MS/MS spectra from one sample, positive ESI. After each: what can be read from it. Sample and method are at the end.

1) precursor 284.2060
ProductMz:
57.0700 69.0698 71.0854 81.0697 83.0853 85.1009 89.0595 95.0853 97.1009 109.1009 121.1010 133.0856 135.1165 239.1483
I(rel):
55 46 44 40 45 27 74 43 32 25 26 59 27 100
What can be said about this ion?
Ion C12H30NO6+, likely [M+NH4]+ of C12H26O6; structure open. Eluted at 0.9 min.
Possible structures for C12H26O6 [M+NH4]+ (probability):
  3,6,9,12,15-Pentaoxaheptadecan-1-ol, CCOCCOCCOCCOCCOCCO (11%)
  other (89%)
Assigned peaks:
  57.0700 = C4H9+
  69.0698 = C5H9+
  71.0854 = C5H11+
  81.0697 = C6H9+
  83.0853 = C6H11+
  85.1009 = C6H13+
  89.0595 = C4H9O2+
  95.0853 = C7H11+
  97.1009 = C7H13+
  109.1009 = C8H13+
  121.1010 = C9H13+
  133.0856 = C6H13O3+
  135.1165 = C10H15+
  239.1483 = C10H23O6+ loss of C2H7N

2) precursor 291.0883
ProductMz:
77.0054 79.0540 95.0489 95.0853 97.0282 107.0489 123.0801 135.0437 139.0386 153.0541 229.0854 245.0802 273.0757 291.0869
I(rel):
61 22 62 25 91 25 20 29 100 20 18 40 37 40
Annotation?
Ion C12H19O6S+, likely [M+H]+ of C12H18O6S; structure open. Eluted at 0.9 min.
Assigned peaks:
  77.0054 = C2H5OS+
  79.0540 = C6H7+
  95.0489 = C6H7O+
  95.0853 = C7H11+
  97.0282 = C5H5O2+
  107.0489 = C7H7O+
  123.0801 = C8H11O+
  135.0437 = C8H7O2+
  139.0386 = C7H7O3+
  153.0541 = C8H9O3+
  291.0869 = precursor

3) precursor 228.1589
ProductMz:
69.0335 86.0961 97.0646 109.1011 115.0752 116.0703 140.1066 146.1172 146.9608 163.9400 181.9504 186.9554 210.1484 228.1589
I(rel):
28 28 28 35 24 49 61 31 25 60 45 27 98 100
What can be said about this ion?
Ion C12H22NO3+, likely [M+H]+ of C12H21NO3; structure open. Eluted at 0.9 min.
Assigned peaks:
  69.0335 = C4H5O+
  86.0961 = C5H12N+
  97.0646 = C6H9O+
  109.1011 = C8H13+
  115.0752 = C6H11O2+
  116.0703 = C5H10NO2+
  140.1066 = C8H14NO+ loss of C4H8O2
  146.1172 = C7H16NO2+ loss of C5H6O
  210.1484 = C12H20NO2+ loss of H2O
  228.1589 = precursor

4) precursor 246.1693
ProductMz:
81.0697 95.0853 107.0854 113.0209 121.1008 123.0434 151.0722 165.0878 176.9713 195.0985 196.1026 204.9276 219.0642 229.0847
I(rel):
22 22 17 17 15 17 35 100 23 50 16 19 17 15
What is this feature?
The ion is C12H24NO4+. A better scan would help confirm this. Eluted at 1.0 min.

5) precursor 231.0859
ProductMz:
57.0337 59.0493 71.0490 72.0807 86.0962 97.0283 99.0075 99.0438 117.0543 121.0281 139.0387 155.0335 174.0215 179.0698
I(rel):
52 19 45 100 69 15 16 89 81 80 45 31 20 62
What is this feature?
Precursor loses C5H8O4 to 99.0438. By mass alone: 155.0335 C7H7O4+, 139.0387 C7H7O3+, 117.0543 C5H9O3+, 99.0438 C5H7O2+, 99.0075 C4H3O3+, 97.0283 C5H5O2+, 72.0807 C4H10N+, 71.0490 C4H7O+, 59.0493 C3H7O+, 57.0337 C3H5O+. Formula: undetermined. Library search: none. Eluted at 0.9 min.

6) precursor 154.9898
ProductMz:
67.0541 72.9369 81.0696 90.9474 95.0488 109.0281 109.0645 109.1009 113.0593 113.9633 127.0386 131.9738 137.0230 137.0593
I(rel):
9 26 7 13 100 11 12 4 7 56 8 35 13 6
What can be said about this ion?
Reads as iron adduct ion (FeC4H7N2O+). A better scan would help confirm this. Eluted at 1.0 min.

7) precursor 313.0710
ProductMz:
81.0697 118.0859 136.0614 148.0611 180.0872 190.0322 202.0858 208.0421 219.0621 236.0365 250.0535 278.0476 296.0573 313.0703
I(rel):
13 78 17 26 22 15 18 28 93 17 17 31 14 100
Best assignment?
Ion C12H18NaO6S+, likely [M+Na]+ of C12H18O6S; structure open. Eluted at 1.0 min.

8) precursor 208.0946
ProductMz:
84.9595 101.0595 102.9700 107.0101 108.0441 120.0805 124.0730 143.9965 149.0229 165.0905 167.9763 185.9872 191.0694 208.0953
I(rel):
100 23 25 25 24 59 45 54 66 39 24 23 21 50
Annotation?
Ion formula probably C9H15NNaO3+. This spectrum alone may not be enough to confirm it. Eluted at 0.9 min.

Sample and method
Organism: Alternaria
Mass spectrometer: Q Exactive
Extract: ethyl acetate
Method: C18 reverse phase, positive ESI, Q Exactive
Material: fungal culture extract
Time: 3 weeks
Data set: Chemical and Genetic Fungal Diversity
